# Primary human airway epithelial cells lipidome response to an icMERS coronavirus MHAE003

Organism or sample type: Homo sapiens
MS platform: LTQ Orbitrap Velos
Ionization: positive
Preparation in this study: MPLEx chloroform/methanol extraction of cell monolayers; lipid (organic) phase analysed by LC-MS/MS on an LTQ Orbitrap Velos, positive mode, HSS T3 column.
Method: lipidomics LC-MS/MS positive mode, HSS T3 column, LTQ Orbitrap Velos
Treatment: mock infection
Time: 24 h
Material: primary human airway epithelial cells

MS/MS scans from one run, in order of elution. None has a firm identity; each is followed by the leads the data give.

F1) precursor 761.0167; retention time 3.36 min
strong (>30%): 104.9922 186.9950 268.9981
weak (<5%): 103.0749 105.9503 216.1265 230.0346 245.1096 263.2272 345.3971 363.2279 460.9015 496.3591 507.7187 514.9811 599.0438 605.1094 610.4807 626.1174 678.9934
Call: Reads as salt cluster ion (C18H27O18Na10+).

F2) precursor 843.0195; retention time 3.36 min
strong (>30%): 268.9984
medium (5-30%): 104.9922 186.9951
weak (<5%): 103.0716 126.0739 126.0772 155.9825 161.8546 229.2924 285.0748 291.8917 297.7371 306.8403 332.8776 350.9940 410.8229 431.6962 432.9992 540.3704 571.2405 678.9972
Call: Reads as salt cluster ion (C20H30O20Na11+).

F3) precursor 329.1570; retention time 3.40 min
strong (>30%): 197.0781 [C8H14NaO4+] 255.1199 [C11H20NaO5+] 329.1587 [C14H26NaO7+ (precursor)]
medium (5-30%): 123.0416 [C5H8NaO2+] 137.0572 [C6H10NaO2+] 181.0832 [C8H14NaO3+] 183.0625 [C7H12NaO4+] 195.0988 [C9H16NaO3+] 197.0577 199.0361
weak (<5%): 95.0463 [C4H8NaO+] 125.0212 [C4H6NaO3+] 138.0648 140.1436 154.0393 164.9206 165.0528 [C7H10NaO3+] 217.0831 223.0962 225.0738 239.0880 [C10H16NaO5+] 271.0952
Call: Best ion formula, uncertain: C14H26NaO7+. A better scan would help confirm this.

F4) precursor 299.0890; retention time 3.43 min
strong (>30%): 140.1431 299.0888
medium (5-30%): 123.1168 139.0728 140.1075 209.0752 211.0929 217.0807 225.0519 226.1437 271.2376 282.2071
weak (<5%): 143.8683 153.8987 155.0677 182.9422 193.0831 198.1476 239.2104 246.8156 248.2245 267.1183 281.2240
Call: Fragments with one fitting formula: 140.1075 C8H14NO+.

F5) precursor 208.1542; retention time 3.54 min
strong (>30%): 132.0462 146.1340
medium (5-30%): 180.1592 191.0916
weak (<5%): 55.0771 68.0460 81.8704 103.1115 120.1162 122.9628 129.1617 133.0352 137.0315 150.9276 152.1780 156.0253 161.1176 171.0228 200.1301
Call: The ion is C9H22NO4+. A better scan would help confirm this. Some main peaks are unassigned, so the spectrum may be mixed.

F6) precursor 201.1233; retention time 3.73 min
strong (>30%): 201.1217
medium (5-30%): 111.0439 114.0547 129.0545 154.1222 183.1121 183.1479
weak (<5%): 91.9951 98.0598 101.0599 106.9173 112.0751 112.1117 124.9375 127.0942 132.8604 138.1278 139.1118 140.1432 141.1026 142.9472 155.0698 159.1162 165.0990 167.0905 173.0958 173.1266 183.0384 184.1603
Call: Neutral losses: H2O to 183.1121, C2H4O2 to 141.1026. Ranked ion formulas (unconfirmed): C9H17N2O3+ (65% of fragment height). The first would be C9H16N2O3 as [M+H]+. Under C9H17N2O3+: main product ions: 183.1121 C9H15N2O2+, 155.0698 C8H11O3+, 141.1026 C7H13N2O+, 129.0545 C6H9O3+, 114.0547 C5H8NO2+, 112.1117 C7H14N+, 112.0751 C6H10NO+, 111.0439 C6H7O2+, 101.0599 C5H9O2+, 98.0598 C5H8NO+.

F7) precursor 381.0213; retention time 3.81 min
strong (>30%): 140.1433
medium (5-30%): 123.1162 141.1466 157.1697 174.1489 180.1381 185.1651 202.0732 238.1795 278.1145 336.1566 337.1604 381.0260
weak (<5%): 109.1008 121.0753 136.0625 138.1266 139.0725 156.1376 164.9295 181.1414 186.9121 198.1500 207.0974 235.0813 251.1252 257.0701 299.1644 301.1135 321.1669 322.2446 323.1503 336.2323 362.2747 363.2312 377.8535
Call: Fragments with one fitting formula: 157.1697 C9H21N2+, 140.1433 C9H18N+, 123.1162 C9H15+.

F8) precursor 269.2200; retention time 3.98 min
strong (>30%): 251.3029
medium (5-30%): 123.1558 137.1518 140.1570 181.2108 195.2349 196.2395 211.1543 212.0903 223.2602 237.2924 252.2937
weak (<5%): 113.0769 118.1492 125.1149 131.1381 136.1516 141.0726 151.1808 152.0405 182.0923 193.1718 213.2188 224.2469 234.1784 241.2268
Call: Best ion formula, uncertain: C15H29N2O2+. A better scan would help confirm this. Some main peaks are unassigned, so the spectrum may be mixed.

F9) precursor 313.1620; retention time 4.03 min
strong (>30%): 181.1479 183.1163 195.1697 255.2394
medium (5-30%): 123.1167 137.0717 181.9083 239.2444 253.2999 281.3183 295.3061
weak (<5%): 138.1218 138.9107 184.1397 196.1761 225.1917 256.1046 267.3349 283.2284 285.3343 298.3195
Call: Best ion formula, uncertain: C14H26NaO6+. A better scan would help confirm this. Some main peaks are unassigned, so the spectrum may be mixed.

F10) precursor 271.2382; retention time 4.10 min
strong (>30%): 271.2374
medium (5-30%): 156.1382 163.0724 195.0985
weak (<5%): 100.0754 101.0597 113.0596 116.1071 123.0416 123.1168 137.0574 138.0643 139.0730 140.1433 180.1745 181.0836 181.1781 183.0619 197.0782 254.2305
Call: Fragments with one fitting formula: 140.1433 C9H18N+, 123.1168 C9H15+.

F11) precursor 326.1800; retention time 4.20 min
strong (>30%): 133.0857 [C6H13O3+] 221.1017 [C9H17O6+] 309.1540 [C13H25O8+] 326.1808 [C13H28NO8+ (precursor)]
medium (5-30%): 133.0495 [C5H9O4+] 177.0757 [C7H13O5+] 177.1118 [C8H17O4+] 221.1382 [C10H21O5+]
weak (<5%): 131.0699 265.1279
Call: [M+NH4]+ of C13H24O8; best candidate, uncertain: 1,3,6,9,12,15,18-heptaoxacycloicosan-2-one, O=C1OCCOCCOCCOCCOCCOCCO1.
Candidates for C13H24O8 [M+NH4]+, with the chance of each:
1,3,6,9,12,15,18-heptaoxacycloicosan-2-one, O=C1OCCOCCOCCOCCOCCOCCO1 (70%)
1,4,7,10,13,16-hexaoxacyclooctadecane-2-carboxylic acid, O=C(O)C1COCCOCCOCCOCCOCCO1 (5%)
none of these (25%)

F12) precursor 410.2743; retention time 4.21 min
strong (>30%): 97.0647 [C6H9O+] 99.0441 [C5H7O2+] 101.0596 [C5H9O2+] 115.0752 [C6H11O2+] 123.0803 [C8H11O+] 131.0700 [C6H11O3+] 141.0907 [C8H13O2+]
medium (5-30%): 93.0691 [C7H9+] 95.0854 [C7H11+] 99.0799 [C6H11O+] 103.0213 111.0802 [C7H11O+] 113.0595 [C6H9O2+] 121.1009 [C9H13+] 125.0589 [C7H9O2+] 135.1174 [C10H15+] 137.0953 [C9H13O+] 140.1430 155.1068 [C9H15O2+] 157.0858 [C8H13O3+] 159.1161 [C12H15+] 165.0915 [C10H13O2+] 169.1290 195.1288 320.2772 363.8365 391.1227 410.2694
Call: C19H40NO8+; most likely C19H36O8 as [M+NH4]+. No structure assigned.

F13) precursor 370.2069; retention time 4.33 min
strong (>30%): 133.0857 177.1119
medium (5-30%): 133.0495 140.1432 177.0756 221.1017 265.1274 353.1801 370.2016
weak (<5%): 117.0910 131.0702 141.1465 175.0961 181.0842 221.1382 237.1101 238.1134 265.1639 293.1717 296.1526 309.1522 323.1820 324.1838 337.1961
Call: Neutral losses: NH3 to 353.1801. Ranked ion formulas (unconfirmed): C15H32NO9+ (81% of fragment height). Under C15H32NO9+: peaks explained: 353.1801 C15H29O9+, 265.1274 C11H21O7+, 221.1017 C9H17O6+, 177.1119 C8H17O4+, 177.0756 C7H13O5+, 133.0857 C6H13O3+, 133.0495 C5H9O4+.

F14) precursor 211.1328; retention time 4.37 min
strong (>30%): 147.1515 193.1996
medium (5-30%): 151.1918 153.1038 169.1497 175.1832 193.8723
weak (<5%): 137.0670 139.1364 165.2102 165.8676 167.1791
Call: The ion is C12H19O3+. A better scan would help confirm this. Some main peaks are unassigned, so the spectrum may be mixed.

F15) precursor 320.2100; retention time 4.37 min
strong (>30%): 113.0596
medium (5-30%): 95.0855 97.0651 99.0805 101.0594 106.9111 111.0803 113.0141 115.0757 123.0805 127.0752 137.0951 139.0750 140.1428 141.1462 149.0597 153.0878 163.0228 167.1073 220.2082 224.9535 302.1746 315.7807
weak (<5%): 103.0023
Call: Fragments with one fitting formula: 140.1428 C9H18N+, 115.0757 C6H11O2+, 97.0651 C6H9O+, 95.0855 C7H11+.

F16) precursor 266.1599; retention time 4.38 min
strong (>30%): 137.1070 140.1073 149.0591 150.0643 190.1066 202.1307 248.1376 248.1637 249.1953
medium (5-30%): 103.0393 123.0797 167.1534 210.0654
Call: Fragments with one fitting formula: 137.1070 C8H13N2+, 103.0393 C4H7O3+.
